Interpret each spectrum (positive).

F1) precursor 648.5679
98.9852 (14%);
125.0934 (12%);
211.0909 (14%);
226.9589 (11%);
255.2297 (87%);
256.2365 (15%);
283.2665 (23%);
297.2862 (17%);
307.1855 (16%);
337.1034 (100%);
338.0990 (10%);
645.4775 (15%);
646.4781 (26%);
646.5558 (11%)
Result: Not annotated. It comes off at 742 s.

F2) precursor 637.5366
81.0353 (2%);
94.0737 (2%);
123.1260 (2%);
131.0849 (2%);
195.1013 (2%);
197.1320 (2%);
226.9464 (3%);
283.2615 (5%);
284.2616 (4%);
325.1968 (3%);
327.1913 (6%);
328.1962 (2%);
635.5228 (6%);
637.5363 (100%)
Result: Ion formula probably C39H73O6+. A better scan would help confirm this. It comes off at 743 s.

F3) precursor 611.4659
133.1012 (4%) <C10H13+>;
149.1335 (3%);
165.1081 (4%);
167.0574 (6%);
181.1202 (3%);
239.1410 (5%);
309.2779 (100%) <C20H37O2+>;
310.2766 (9%);
311.1969 (3%);
413.2198 (3%);
551.4450 (11%) <C37H59O3+ (loss of C2H4O2)>;
609.3337 (26%);
609.5033 (9%);
611.4628 (8%) <precursor>
Result: Ion formula probably C39H63O5+. A better scan would help confirm this. Confidence 0.75. It comes off at 746 s.

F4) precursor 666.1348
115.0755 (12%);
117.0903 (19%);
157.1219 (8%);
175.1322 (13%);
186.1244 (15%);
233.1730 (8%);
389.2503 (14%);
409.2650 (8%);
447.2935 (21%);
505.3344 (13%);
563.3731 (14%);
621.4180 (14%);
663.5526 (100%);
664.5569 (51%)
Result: Small ions: 157.1219 C9H17O2+, 115.0755 C6H11O2+. It comes off at 746 s.

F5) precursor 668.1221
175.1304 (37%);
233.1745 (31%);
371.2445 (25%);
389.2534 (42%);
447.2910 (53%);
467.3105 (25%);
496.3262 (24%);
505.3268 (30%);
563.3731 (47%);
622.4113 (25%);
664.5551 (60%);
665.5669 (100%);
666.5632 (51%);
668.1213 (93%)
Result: Unknown. It comes off at 747 s.

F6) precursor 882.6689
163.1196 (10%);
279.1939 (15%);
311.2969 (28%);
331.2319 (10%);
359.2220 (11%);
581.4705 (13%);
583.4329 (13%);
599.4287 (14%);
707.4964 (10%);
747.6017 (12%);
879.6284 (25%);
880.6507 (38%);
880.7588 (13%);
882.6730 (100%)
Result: Not annotated. It comes off at 747 s.

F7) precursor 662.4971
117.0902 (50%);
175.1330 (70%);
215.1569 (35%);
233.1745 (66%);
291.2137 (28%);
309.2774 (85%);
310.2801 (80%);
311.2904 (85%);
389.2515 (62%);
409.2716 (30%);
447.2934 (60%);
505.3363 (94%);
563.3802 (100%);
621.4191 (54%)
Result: Ion formula probably C39H68NO7+. It comes off at 748 s.

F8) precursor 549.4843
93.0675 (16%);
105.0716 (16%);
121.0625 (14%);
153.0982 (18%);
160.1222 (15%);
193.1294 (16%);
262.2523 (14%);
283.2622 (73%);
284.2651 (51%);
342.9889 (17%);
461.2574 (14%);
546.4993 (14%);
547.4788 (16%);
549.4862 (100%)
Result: Ion formula probably C33H66NaO4+. This ion alone may not settle the call. Some main peaks are unassigned, so the spectrum may be mixed. It comes off at 748 s.

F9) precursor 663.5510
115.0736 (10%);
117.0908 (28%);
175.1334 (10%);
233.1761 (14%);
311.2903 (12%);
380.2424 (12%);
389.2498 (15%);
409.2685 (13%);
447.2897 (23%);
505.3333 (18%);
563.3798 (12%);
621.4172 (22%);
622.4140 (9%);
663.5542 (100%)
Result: Ion formula probably C41H75O6+. A better scan would help confirm this. It comes off at 749 s.

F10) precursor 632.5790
90.9772 (4%);
133.0874 (4%);
226.9486 (7%);
233.0743 (6%);
283.2619 (100%) <C18H35O2+>;
284.2676 (22%);
305.1705 (10%);
319.1833 (12%);
320.1968 (8%);
345.2400 (4%);
346.2394 (7%);
347.2175 (11%);
629.4640 (5%);
630.4734 (7%)
Result: Tentatively CCCCCCCCCCCCCCCC(=O)OCCOCCOCCOCCOCCCCCCCCCCCCC or a related isomer (C37H74O6, [M+NH4]+). Class: Fatty Acyls. A better scan would help confirm this. Confidence 0.51. It comes off at 751 s.
Candidates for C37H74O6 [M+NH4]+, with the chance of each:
- CCCCCCCCCCCCCCCC(=O)OCCOCCOCCOCCOCCCCCCCCCCCCC (36%)
- other (64%)

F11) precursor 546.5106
85.1019 (5%) <C6H13+>;
107.0503 (4%);
119.0856 (4%);
167.1426 (4%) <C11H19O+>;
186.1414 (4%);
227.1636 (4%);
227.2027 (11%);
255.2271 (5%);
264.0906 (4%);
283.2614 (100%) <C18H35O2+>;
284.2703 (16%);
337.0987 (8%);
341.9308 (4%);
532.4822 (4%)
Result: Ion C32H68NO5+, likely [M+NH4]+ of C32H64O5; structure open. Class: Fatty Acyls. Confidence 0.87. It comes off at 751 s.
Candidates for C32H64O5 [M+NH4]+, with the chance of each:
- 2-[2-(2-decoxyethoxy)ethoxy]ethyl hexadecanoate, CCCCCCCCCCCCCCCC(=O)OCCOCCOCCOCCCCCCCCCC (46%)
- other (54%)

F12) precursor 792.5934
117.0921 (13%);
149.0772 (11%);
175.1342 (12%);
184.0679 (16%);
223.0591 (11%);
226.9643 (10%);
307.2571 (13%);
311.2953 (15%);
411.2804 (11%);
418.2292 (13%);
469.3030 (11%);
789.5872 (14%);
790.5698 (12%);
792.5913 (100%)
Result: Ion formula probably C44H83NNaO9+. This ion alone may not settle the call. It comes off at 751 s.

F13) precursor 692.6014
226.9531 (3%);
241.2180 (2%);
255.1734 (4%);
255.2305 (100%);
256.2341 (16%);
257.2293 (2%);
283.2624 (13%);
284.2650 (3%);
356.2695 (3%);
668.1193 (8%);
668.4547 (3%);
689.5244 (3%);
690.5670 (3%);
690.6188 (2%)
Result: Candidate ion formulas, none certain: C39H82NO8+ (score 0.66, explains 40%). Top candidate: [M+H]+ of C39H81NO8. Assuming C39H82NO8+: fragments: 283.2624 C18H35O2+, 255.2305 C16H31O2+. It comes off at 752 s.

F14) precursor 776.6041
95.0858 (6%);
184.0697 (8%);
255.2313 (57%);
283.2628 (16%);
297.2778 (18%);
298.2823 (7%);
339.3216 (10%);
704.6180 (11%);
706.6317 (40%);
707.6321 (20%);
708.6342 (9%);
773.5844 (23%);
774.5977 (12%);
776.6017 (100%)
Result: Small ions: 95.0858 C7H11+. It comes off at 753 s.

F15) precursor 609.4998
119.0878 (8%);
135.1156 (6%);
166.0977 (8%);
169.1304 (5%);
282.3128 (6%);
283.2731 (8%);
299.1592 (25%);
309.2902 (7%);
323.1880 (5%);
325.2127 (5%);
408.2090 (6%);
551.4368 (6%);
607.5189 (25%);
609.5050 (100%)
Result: Small ions: 135.1156 C10H15+. It comes off at 756 s.

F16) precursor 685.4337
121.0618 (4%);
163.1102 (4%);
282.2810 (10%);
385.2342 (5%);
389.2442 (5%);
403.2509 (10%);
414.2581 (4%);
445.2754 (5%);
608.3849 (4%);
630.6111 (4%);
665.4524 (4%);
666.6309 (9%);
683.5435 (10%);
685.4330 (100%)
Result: Ion formula probably C42H63NaO4P+. This ion alone may not settle the call. It comes off at 757 s.

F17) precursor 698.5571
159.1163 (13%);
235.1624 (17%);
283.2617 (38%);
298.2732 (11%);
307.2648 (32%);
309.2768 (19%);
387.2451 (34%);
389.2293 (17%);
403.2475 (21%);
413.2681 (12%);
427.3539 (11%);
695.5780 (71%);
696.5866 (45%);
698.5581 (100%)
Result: Small ions: 159.1163 C12H15+. It comes off at 760 s.

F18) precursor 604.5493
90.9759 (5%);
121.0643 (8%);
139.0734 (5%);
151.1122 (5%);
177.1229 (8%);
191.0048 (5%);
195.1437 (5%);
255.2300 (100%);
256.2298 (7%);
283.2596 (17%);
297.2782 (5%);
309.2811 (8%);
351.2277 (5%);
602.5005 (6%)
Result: Candidate ion formulas, none certain: C35H74NO6+ (score 0.19, explains 31%). It comes off at 762 s.

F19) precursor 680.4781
439.2014 (14%) <C26H32O4P+>;
440.2038 (3%);
495.2645 (97%) <C30H40O4P+ (loss of C12H27N)>;
496.2677 (24%);
497.2698 (4%);
551.3268 (100%) <C34H48O4P+ (loss of C8H19N)>;
552.3301 (36%);
553.3298 (9%);
607.3881 (84%) <C38H56O4P+ (loss of C4H11N)>;
608.3915 (31%);
609.3963 (6%);
663.4516 (48%) <C42H64O4P+ (loss of NH3)>;
664.4550 (19%);
665.4594 (6%)
Result: [M+NH4]+ of C42H63O4P, probably Tris(2,4-di-tert-butylphenyl)phosphate, CC(C)(C)c1ccc(OP(=O)(Oc2ccc(C(C)(C)C)cc2C(C)(C)C)Oc2ccc(C(C)(C)C)cc2C(C)(C)C)c(C(C)(C)C)c1. Class: Organic phosphoric acids and derivatives. Confidence 0.80. It comes off at 762 s.
Candidates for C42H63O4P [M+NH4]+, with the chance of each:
- Tris(2,4-di-tert-butylphenyl)phosphate, CC(C)(C)c1ccc(OP(=O)(Oc2ccc(C(C)(C)C)cc2C(C)(C)C)Oc2ccc(C(C)(C)C)cc2C(C)(C)C)c(C(C)(C)C)c1 (80%)
- other (20%)

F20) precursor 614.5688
121.1020 (4%);
151.0946 (2%);
177.1126 (2%);
309.2440 (3%);
309.2772 (100%) <C20H37O2+>;
309.3341 (3%);
310.2809 (14%);
311.2940 (13%) <C20H39O2+>;
329.2394 (2%);
611.5208 (3%);
612.5197 (2%)
Result: Ion C37H76NO5+, likely [M+NH4]+ of C37H72O5; structure open. Confidence 0.79. It comes off at 769 s.

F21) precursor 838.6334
226.9512 (10%);
289.1430 (8%) <C17H21O4+>;
311.2921 (48%) <C20H39O2+>;
379.2383 (8%);
505.3315 (8%) <C24H50NaO9+>;
550.4158 (8%);
554.3650 (10%) <C28H53NNaO8+>;
554.8798 (7%);
563.3757 (8%);
612.3997 (9%);
680.6174 (9%);
835.7114 (9%);
836.6356 (9%);
838.6380 (100%) <precursor>
Result: A weak lead: HexCer 40:1;O4, C46H89NO10, [M+Na]+. This ion alone may not settle the call. Confidence 0.69. It comes off at 770 s.

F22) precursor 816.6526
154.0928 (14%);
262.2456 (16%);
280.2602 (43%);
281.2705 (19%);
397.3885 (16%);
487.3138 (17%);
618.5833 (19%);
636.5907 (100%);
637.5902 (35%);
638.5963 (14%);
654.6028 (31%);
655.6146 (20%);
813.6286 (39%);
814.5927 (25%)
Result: Ion C46H90NO10+, likely [M+H]+ of C46H89NO10; structure open. It comes off at 770 s.

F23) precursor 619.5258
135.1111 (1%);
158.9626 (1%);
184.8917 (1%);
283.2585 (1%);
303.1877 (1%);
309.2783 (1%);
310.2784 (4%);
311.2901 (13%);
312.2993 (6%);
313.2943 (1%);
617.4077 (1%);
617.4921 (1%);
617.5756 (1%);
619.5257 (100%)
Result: Ion formula probably C39H71O5+. A better scan would help confirm this. It comes off at 771 s.

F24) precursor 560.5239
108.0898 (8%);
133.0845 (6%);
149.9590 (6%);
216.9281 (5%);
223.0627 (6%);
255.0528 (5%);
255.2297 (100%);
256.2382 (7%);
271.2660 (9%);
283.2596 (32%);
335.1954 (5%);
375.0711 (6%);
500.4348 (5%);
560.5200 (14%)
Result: Ion formula C33H70NO5+; adduct and structure open. A better scan would help confirm this. It comes off at 774 s.

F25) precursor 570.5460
109.0918 (6%);
133.0979 (6%);
162.9947 (16%);
199.0760 (8%);
226.9527 (10%);
247.2208 (6%);
283.2567 (5%);
287.1960 (13%);
309.2778 (100%) <C20H37O2+>;
310.2790 (13%);
311.2884 (14%);
312.2927 (6%);
333.2464 (6%);
497.2775 (6%)
Result: Ion formula probably C35H72NO4+. A better scan would help confirm this. Confidence 0.73. It comes off at 777 s.

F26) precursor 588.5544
81.0725 (6%);
123.0834 (5%);
159.1151 (8%);
163.1100 (5%);
189.1717 (5%);
226.9507 (6%);
243.1695 (5%);
261.1393 (5%);
261.1936 (7%);
283.2620 (100%) <C18H35O2+>;
284.2680 (15%);
309.2754 (15%);
525.2880 (5%);
585.4003 (5%)
Result: Ion C35H74NO5+, likely [M+NH4]+ of C35H70O5; structure open. A better scan would help confirm this. Confidence 0.83. It comes off at 782 s.
Candidates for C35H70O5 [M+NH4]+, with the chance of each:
- 2-[2-(2-tridecoxyethoxy)ethoxy]ethyl hexadecanoate, CCCCCCCCCCCCCCCC(=O)OCCOCCOCCOCCCCCCCCCCCCC (42%)
- other (58%)

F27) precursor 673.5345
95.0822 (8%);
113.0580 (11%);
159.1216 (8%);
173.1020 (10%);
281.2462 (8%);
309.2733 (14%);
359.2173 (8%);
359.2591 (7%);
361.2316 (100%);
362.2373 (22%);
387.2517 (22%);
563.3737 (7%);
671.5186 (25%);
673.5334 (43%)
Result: Small ions: 173.1020 C6H13N4O2+. It comes off at 786 s.

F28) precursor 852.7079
107.0884 (9%);
133.1074 (9%);
165.0925 (11%);
175.1367 (11%);
283.2620 (100%) <C18H35O2+>;
294.9382 (9%);
337.1048 (10%);
491.3720 (10%) <C30H51O5+>;
565.4239 (18%) <C37H57O4+>;
720.6099 (9%) <C44H82NO6+ (loss of C10H12)>;
808.0104 (14%);
849.7067 (17%);
850.6464 (12%);
850.6849 (10%)
Result: Ion formula probably C54H94NO6+. It comes off at 787 s.

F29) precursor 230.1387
80.0503 (9%);
104.0495 (16%) <C7H6N+ (loss of C5H10N4)>;
107.0623 (34%);
109.0785 (11%);
120.0585 (9%);
124.0858 (100%) <C6H10N3+ (loss of C6H6N2)>;
144.0814 (11%);
148.0886 (37%);
149.0757 (35%);
172.0851 (9%);
185.1013 (9%);
188.1163 (9%);
189.1138 (32%) <C10H13N4+ (loss of C2H3N)>;
213.1114 (18%)
Result: Ion formula C12H16N5+; adduct and structure open. Class: Diazines. A better scan would help confirm this. Confidence 0.98. It comes off at 793 s.

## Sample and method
Organism: Homo sapiens
Instrument: maXis
Study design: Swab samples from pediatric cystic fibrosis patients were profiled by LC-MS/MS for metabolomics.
Method: maXis LC-MS/MS
Clinical group: pediatric cystic fibrosis
Title: Pediatric CF samples
